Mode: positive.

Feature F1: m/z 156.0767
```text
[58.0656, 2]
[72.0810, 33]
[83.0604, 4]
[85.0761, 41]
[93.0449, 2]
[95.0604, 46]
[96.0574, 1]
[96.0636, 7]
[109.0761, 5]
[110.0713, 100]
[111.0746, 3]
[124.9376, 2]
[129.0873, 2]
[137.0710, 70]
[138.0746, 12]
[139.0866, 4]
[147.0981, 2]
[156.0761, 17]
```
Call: Losses from the precursor: CH2O2 to 110.0713. Likely histidine, NC(Cc1c[nH]cn1)C(=O)O (C6H9N3O2, [M+H]+). Confidence 0.80. Retention time: 0.3 min.
Ranked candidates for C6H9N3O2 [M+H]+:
histidine, NC(Cc1c[nH]cn1)C(=O)O 80%
not listed 20%

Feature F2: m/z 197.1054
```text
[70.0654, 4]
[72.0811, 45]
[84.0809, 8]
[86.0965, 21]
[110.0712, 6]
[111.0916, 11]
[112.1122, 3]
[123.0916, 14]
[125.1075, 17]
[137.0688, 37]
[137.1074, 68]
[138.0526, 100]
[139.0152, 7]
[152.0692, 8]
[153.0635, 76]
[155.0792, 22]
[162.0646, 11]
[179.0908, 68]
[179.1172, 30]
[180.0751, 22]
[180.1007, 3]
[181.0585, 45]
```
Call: Small ions: 125.1075 C7H13N2+, 123.0916 C7H11N2+, 86.0965 C5H12N+, 72.0811 C4H10N+. Retention time: 0.3 min.

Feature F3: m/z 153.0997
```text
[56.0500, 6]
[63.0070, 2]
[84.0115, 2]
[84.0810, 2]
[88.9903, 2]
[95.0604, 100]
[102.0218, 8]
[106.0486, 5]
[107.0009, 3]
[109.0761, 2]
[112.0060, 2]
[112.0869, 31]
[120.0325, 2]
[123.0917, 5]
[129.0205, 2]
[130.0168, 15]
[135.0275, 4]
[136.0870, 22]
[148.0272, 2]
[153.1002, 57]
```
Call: Ion formula C6H14N2NaO+; adduct and structure open. Another ion of the same compound would help confirm this. Retention time: 0.3 min.

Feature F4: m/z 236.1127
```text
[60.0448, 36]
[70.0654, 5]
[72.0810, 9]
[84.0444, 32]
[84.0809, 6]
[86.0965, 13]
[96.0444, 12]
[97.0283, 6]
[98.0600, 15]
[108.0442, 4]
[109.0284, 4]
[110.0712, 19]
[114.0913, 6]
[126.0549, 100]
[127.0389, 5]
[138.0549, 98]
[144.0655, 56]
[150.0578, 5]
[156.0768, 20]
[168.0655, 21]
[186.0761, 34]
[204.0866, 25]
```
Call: Losses from the precursor: CH4O to 204.0866. [M+H]+ of C9H17NO6; a weak lead is Methyl 2-acetamido-2-deoxy-glucopyranoside, COC1OC(CO)C(O)C(O)C1NC(C)=O or something close to it. Confidence 0.68. Retention time: 0.3 min.
Ranked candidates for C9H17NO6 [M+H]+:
Methyl 2-acetamido-2-deoxy-glucopyranoside, COC1OC(CO)C(O)C(O)C1NC(C)=O 20%
COC1C(O)C(CO)OC(O)C1NC(C)=O 3%
not listed 77%

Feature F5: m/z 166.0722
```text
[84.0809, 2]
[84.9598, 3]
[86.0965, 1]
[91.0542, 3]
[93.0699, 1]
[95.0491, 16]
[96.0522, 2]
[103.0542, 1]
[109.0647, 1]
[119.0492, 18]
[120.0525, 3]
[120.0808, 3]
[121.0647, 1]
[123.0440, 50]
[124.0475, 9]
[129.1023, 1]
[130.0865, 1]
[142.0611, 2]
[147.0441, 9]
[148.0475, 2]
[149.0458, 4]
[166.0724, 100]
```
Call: Ion formula probably C6H8N5O+. Retention time: 0.3 min.

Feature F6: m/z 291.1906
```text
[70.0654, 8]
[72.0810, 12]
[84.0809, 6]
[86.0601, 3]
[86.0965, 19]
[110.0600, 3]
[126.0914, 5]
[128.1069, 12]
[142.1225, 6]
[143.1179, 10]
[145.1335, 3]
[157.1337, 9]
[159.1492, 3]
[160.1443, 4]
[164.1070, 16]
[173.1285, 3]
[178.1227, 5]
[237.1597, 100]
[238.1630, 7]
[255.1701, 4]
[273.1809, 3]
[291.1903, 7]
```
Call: Losses from the precursor: 3 H2O to 237.1597. Ion formula probably C13H27N2O5+. Confidence 0.51. Retention time: 0.4 min.
Ranked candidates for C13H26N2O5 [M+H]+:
CCC(=O)NCCCCCNCC(=O)C(O)C(O)CO (in silico) 13%
not listed 87%

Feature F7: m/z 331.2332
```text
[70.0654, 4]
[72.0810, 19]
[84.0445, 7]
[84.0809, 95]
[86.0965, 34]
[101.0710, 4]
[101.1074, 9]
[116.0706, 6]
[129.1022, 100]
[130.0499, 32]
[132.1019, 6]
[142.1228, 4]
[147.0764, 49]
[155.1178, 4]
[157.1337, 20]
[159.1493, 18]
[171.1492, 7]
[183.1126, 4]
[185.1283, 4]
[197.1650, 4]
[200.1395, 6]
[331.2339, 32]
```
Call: [M+H]+ of C15H30N4O4; a weak lead is Lys-Ala-Leu, CC(C)CC(NC(=O)C(C)NC(=O)C(N)CCCCN)C(=O)O or something close to it. Class: Polypeptides. Confidence 0.52. Retention time: 0.4 min.
Ranked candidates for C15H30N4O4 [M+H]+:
Lys-Ala-Ile, CCC(C)C(NC(=O)C(C)NC(=O)C(N)CCCCN)C(=O)O 30%
Lys-Ala-Leu, CC(C)CC(NC(=O)C(C)NC(=O)C(N)CCCCN)C(=O)O 12%
Lys-Ile-Ala, CCC(C)C(NC(=O)C(N)CCCCN)C(=O)NC(C)C(=O)O 5%
not listed 53%

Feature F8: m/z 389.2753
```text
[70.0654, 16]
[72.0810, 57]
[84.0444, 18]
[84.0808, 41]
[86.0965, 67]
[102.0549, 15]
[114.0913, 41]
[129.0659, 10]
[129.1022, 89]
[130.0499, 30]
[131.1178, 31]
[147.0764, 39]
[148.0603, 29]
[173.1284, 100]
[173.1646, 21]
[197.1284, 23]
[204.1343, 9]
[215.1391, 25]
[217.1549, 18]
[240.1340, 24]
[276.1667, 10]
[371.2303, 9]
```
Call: Small ions: 173.1284 C8H17N2O2+, 129.1022 C6H13N2O+, 114.0913 C6H12NO+, 86.0965 C5H12N+, 72.0810 C4H10N+. Formula candidates: C18H37N4O5+ (93% of fragment height). The first would be C18H36N4O5 as [M+H]+. Retention time: 0.5 min.

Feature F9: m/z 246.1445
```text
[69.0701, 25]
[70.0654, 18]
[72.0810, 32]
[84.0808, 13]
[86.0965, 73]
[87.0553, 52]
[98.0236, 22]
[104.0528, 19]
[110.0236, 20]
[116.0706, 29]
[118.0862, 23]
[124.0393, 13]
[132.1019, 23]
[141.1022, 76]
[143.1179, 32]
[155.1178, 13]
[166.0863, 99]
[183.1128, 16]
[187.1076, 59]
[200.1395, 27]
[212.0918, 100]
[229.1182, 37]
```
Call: Losses from the precursor: NH3 to 229.1182, CH2O2 to 200.1395. C10H20N3O4+; most likely C10H19N3O4 as [M+H]+. No structure assigned. Class: Carboxylic acids and derivatives. Confidence 0.97. Retention time: 0.5 min.
Ranked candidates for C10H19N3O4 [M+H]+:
Asparaginyl-Isoleucine, CCC(C)C(NC(=O)C(N)CC(N)=O)C(=O)O 18%
Asn-Leu, CC(C)CC(NC(=O)C(N)CC(N)=O)C(=O)O 4%
not listed 78%

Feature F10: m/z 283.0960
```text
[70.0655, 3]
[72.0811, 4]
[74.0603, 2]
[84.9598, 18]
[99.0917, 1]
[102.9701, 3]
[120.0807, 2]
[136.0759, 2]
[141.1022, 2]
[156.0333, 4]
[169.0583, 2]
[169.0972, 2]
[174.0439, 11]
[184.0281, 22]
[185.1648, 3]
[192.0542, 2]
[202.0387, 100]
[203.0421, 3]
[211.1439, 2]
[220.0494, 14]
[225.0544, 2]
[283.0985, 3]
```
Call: Likely calcium adduct ion: CaC11H19N2O4+. Confidence 0.77. Retention time: 0.5 min.

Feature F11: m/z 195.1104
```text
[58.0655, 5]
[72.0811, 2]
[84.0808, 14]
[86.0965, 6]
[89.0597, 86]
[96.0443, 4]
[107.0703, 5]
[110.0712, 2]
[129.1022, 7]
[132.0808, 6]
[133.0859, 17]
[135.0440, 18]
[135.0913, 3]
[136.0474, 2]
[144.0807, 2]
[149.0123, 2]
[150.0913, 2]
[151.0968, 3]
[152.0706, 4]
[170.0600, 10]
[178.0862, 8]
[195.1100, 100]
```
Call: C8H16N2NaO2+; most likely C8H16N2O2 as [M+Na]+. No structure assigned. Another ion of the same compound would help confirm this. Confidence 0.82. Retention time: 0.5 min.

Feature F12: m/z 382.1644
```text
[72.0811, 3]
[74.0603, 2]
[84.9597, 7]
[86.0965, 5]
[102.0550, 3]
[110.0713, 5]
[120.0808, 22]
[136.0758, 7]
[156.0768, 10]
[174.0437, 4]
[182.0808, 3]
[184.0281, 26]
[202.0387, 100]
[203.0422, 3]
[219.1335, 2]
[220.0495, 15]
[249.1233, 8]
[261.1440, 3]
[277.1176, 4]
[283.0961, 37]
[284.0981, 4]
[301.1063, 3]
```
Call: Small ions: 156.0768 C6H10N3O2+, 136.0758 C8H10NO+, 120.0808 C8H10N+, 86.0965 C5H12N+. Formula candidates: C14H28N3O7S+ (83% of fragment height). Retention time: 0.5 min.

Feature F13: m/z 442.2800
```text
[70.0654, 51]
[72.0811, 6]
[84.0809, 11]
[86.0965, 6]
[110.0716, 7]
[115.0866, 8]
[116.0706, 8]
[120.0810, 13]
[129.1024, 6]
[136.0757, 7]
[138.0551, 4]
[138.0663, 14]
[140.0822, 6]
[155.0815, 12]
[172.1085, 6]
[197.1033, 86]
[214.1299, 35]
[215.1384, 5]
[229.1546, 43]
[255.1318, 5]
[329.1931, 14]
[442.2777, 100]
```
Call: Small ions: 155.0815 C7H11N2O2+, 138.0663 C6H8N3O+, 120.0810 C8H10N+, 84.0809 C5H10N+, 70.0654 C4H8N+. Retention time: 0.5 min.

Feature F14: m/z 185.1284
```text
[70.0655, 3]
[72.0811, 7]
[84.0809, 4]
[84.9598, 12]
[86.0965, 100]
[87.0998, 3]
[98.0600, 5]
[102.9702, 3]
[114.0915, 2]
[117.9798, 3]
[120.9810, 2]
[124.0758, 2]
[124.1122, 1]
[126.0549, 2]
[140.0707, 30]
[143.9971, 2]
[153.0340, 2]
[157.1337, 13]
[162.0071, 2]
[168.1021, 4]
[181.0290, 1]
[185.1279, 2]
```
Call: Losses from the precursor: CO to 157.1337, C2H7N to 140.0707. Ion formula probably C9H17N2O2+. Confidence 0.74. Retention time: 0.5 min.

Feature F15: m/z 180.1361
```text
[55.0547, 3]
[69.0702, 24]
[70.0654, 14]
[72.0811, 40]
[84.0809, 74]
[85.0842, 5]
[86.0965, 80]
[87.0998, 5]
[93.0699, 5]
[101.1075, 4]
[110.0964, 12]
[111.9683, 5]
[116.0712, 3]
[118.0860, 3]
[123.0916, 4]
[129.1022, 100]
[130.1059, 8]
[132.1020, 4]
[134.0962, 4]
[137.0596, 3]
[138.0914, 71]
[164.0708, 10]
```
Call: Small ions: 86.0965 C5H12N+, 84.0809 C5H10N+, 72.0811 C4H10N+, 70.0654 C4H8N+, 69.0702 C5H9+. Retention time: 0.6 min.

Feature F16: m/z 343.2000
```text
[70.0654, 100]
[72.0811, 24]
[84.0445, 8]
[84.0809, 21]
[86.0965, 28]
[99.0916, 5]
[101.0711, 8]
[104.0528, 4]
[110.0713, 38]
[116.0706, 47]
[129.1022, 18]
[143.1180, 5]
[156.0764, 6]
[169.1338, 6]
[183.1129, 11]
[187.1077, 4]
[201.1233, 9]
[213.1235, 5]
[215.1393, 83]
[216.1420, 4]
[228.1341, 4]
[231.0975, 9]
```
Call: Small ions: 116.0706 C5H10NO2+, 110.0713 C5H8N3+, 86.0965 C5H12N+, 72.0811 C4H10N+, 70.0654 C4H8N+. Retention time: 0.6 min.

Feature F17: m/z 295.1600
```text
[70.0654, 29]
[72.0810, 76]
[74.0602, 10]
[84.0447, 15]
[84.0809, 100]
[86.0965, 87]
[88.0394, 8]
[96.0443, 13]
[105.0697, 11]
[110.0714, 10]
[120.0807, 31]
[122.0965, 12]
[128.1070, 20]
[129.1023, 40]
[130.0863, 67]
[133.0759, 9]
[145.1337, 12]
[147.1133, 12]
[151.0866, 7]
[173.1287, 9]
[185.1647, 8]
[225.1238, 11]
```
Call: Small ions: 130.0863 C6H12NO2+, 129.1023 C6H13N2O+, 86.0965 C5H12N+, 84.0809 C5H10N+, 72.0810 C4H10N+. Retention time: 0.6 min.

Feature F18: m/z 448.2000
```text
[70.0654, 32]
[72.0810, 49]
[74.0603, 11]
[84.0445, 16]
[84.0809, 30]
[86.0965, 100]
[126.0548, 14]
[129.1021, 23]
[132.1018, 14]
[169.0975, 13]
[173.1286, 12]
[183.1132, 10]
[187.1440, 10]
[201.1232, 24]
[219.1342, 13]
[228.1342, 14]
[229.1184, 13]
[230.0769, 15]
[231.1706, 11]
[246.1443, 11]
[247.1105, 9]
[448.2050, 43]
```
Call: Small ions: 129.1021 C6H13N2O+, 86.0965 C5H12N+, 84.0809 C5H10N+, 72.0810 C4H10N+, 70.0654 C4H8N+. Retention time: 0.6 min.

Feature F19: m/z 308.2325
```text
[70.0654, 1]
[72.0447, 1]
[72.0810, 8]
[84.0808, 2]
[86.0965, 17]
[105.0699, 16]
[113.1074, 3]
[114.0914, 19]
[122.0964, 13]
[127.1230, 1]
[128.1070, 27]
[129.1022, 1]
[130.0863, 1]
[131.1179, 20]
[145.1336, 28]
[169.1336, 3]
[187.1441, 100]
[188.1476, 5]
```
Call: Small ions: 145.1336 C7H17N2O+, 131.1179 C6H15N2O+, 128.1070 C7H14NO+, 114.0914 C6H12NO+, 86.0965 C5H12N+. Formula candidates: C17H30N3O2+ (96% of fragment height). Retention time: 0.6 min.

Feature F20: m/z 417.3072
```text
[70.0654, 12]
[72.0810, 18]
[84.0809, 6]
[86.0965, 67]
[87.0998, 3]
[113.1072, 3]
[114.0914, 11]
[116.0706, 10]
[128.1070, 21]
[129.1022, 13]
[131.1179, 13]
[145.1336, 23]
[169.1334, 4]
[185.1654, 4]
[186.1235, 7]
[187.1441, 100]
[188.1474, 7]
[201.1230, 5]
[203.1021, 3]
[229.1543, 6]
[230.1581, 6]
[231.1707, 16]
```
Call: Small ions: 145.1336 C7H17N2O+, 131.1179 C6H15N2O+, 128.1070 C7H14NO+, 86.0965 C5H12N+, 72.0810 C4H10N+. Formula candidates: C20H41N4O5+ (93% of fragment height). The first would be C20H40N4O5 as [M+H]+. Retention time: 0.6 min.

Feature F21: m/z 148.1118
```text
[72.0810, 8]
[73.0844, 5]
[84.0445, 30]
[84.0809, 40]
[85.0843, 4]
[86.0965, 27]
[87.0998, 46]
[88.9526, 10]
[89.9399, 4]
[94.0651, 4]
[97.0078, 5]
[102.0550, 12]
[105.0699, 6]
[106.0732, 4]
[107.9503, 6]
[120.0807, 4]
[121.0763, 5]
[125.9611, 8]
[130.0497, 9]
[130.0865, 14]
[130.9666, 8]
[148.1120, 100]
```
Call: Ion formula C10H14N+; adduct and structure open. May be an in-source fragment. Retention time: 0.6 min.

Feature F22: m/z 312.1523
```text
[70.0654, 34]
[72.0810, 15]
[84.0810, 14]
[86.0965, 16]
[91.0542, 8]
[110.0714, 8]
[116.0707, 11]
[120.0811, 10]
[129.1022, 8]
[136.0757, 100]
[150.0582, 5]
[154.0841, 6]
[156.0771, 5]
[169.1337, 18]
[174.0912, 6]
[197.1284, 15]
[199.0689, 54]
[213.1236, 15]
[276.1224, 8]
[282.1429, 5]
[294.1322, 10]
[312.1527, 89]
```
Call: C12H23N3NaO5+; most likely C12H23N3O5 as [M+Na]+. No structure assigned. This scan alone may not settle the call. Confidence 0.90. Retention time: 0.7 min.

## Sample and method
Organism or sample type: Homo sapiens
MS platform: Q Exactive
Preparation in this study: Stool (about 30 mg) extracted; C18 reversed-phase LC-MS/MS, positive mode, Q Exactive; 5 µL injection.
Material: feces
Method: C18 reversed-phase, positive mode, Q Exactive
Clinical group: inflammatory bowel disease
Data set: SEED - Hyperbaric
